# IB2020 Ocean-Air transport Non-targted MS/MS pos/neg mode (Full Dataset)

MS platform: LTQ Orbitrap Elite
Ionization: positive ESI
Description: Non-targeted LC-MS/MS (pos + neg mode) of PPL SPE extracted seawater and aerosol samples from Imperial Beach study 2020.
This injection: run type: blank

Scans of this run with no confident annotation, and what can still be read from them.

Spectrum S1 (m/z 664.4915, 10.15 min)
57.070[31]
71.085[76] C5H11+
81.069[71] C6H9+
83.085[61] C6H11+
85.101[86] C6H13+
95.085[162] C7H11+
97.101[81] C7H13+
109.101[111] C8H13+
111.116[50] C8H15+
123.116[99] C9H15+
125.132[28]
137.132[59] C10H17+
184.073[40]
211.205[102] C14H27O+
225.220[29]
239.237[77]
254.247[76] C16H32NO+
264.267[107] C18H34N+
265.270[103]
282.243[28]
283.245[33]
285.242[37]
309.278[594] C20H37O2+
311.293[654] C20H39O2+
313.272[39]
505.477[190]
523.466[999]
523.537[382]
Annotation?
Composition C35H71NO8P+; not identified further. Class: Glycerophospholipids.

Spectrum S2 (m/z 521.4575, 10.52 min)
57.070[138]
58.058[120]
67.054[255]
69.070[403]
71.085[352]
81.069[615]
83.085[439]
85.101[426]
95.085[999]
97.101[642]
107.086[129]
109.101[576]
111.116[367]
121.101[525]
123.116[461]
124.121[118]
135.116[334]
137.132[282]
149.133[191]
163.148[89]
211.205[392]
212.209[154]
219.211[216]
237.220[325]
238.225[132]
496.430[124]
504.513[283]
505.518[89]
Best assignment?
Ranked ion formulas (unconfirmed): C33H61O4+, score 0.85. Assuming C33H61O4+: main product ions: 237.220 C16H29O+, 219.211 C16H27+, 211.205 C14H27O+, 163.148 C12H19+, 149.133 C11H17+, 137.132 C10H17+, 135.116 C10H15+, 123.116 C9H15+, 121.101 C9H13+, 111.116 C8H15+, 109.101 C8H13+, 107.086 C8H11+, 97.101 C7H13+, 95.085 C7H11+, 85.101 C6H13+, 83.085 C6H11+, 81.069 C6H9+, 71.085 C5H11+, 69.070 C5H9+, 67.054 C5H7+, 57.070 C4H9+.

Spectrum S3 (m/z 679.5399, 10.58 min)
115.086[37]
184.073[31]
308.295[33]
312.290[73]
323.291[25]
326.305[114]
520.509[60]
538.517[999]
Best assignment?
Mass differences fit C2H8NO4P to 538.517. Ranked ion formulas (unconfirmed): C36H76N2O7P+, score 0.22.

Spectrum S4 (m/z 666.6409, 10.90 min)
50.950[51]
51.937[54]
78.061[71]
177.075[61]
199.049[63]
238.765[72]
268.898[70]
311.294[999] C20H39O2+
365.153[60]
368.028[65]
371.676[77]
406.957[66]
447.132[108]
450.878[72]
520.709[78]
525.554[107]
548.451[66]
590.971[77]
What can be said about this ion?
Best ion formula, uncertain: C42H84NO4+.
Candidates for C42H84NO4 [M]+, with the chance of each: 10% dimethylbis[2-(octadecanoyloxy)ethyl]azanium, CCCCCCCCCCCCCCCCCC(=O)OCC[N+](C)(C)CCOC(=O)CCCCCCCCCCCCCCCCC; 90% something else

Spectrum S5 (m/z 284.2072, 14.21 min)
57.991[52]
69.926[67]
70.005[53]
79.976[54]
89.059[719] C4H9O2+
89.096[50] C5H13O+
90.063[151]
133.086[634] C6H13O3+
134.089[182]
151.097[122]
167.108[61]
170.880[60]
177.112[160]
183.195[61]
239.148[999] C10H23O6+ (loss of C2H7N)
252.124[138]
252.197[123]
254.869[60]
260.810[168]
269.333[67]
278.820[272]
Best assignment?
Best ion formula, uncertain: C12H30NO6+. This spectrum alone may not be enough to confirm it.

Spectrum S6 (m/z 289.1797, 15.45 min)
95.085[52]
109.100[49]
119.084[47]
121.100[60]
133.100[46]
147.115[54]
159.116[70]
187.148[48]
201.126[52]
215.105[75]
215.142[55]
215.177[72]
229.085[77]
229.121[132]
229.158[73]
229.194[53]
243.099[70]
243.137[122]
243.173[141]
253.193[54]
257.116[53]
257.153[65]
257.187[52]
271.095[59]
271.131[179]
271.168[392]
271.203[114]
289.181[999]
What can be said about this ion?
Mass differences fit H2O to 271.168, CH2O2 to 243.173, C2H6O to 243.137, C2H4O2 to 229.158. Low-mass fragments fit 159.116 C12H15+, 121.100 C9H13+, 109.100 C8H13+, 95.085 C7H11+.

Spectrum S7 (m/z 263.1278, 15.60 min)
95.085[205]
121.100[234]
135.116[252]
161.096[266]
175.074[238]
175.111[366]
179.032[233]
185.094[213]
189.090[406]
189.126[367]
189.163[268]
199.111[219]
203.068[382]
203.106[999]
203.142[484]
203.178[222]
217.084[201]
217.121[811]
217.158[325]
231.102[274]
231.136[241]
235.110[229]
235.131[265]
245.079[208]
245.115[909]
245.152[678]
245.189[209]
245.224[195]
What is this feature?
Mass differences fit H2O to 245.115, CH2O2 to 217.121, C2H4O2 to 203.106, C2H2O3 to 189.126. Low-mass fragments fit 135.116 C10H15+, 121.100 C9H13+, 95.085 C7H11+.

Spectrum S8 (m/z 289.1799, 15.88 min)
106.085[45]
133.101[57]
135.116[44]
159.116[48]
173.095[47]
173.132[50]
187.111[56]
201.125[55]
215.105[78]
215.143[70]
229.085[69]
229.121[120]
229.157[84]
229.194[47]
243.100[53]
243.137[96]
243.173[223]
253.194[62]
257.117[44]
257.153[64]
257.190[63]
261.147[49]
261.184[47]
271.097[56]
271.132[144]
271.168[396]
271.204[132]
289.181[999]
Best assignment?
Mass differences fit H2O to 271.168, CH2O2 to 243.173, C2H6O to 243.137, C2H4O2 to 229.157. Low-mass fragments fit 173.132 C13H17+, 159.116 C12H15+, 135.116 C10H15+, 133.101 C10H13+.
